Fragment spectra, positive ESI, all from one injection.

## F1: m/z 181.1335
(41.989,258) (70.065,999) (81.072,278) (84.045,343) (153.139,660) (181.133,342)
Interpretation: Ion C10H17N2O+, likely [M+H]+ of C10H16N2O; structure open. The spectrum may be mixed. tR 16.0 min. Energy setting: 50.
Assigned peaks: 70.065: C4H8N+; 84.045: C4H6NO+ loss of C6H11N; 153.139: C9H17N2+ loss of CO; 181.133: C10H17N2O+ precursor
Candidates for C10H16N2O [M+H]+, with the chance of each: 2-(3,4-dihydro-2H-pyrrol-4-yl)piperidine-1-carbaldehyde, O=CN1CCCCC1C1C=NCC1 (0.18); Smipine, O=CN1CCCCC1C1=NCCC1 (0.06); CN1C=CN(C=O)C(C2CCC2)C1 (in silico) (0.03); something else (0.73)

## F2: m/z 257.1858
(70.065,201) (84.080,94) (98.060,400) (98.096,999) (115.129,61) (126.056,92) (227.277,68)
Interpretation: Ion formula probably C13H25N2O3+. The spectrum may be mixed. tR 16.0 min. Energy setting: 50.
Assigned peaks: 70.065: C4H8N+; 84.080: C5H10N+; 98.060: C5H8NO+; 98.096: C6H12N+; 126.056: C6H8NO2+

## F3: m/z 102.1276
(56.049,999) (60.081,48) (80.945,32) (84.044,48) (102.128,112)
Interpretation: The ion is C6H16N+. The spectrum may be mixed. tR 16.0 min. Energy setting: 50.

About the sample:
Instrument: Thermo Orbitrap Exploris 240
Sample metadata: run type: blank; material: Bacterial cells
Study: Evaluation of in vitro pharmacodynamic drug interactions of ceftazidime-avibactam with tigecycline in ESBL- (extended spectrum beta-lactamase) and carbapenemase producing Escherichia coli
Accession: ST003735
